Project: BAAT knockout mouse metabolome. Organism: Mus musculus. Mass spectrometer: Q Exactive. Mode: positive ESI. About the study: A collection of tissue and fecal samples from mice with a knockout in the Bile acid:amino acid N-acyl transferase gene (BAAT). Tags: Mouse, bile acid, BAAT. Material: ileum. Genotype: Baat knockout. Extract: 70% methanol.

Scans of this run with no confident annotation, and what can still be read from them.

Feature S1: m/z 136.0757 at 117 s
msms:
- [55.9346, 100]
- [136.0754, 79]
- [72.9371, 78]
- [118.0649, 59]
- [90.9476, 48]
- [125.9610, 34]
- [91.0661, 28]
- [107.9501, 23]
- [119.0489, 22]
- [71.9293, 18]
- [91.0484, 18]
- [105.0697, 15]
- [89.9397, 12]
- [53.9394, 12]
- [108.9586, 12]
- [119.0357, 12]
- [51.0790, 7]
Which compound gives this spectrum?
Ion formula C8H10NO+; adduct and structure open. May be an in-source fragment.

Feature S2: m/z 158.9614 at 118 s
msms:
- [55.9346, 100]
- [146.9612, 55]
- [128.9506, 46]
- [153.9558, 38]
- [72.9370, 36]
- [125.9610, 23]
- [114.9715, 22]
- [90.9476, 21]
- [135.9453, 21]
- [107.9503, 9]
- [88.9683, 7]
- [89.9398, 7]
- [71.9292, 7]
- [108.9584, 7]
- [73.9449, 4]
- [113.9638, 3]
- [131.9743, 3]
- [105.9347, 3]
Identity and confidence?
Likely inorganic or metal-containing ion.

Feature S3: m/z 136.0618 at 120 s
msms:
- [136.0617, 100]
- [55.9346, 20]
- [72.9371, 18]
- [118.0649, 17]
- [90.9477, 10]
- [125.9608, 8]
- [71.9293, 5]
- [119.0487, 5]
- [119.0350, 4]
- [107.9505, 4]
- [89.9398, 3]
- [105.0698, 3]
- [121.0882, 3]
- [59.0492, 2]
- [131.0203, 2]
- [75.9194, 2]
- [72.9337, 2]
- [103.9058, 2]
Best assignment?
Best ion formula, uncertain: C5H6N5+.
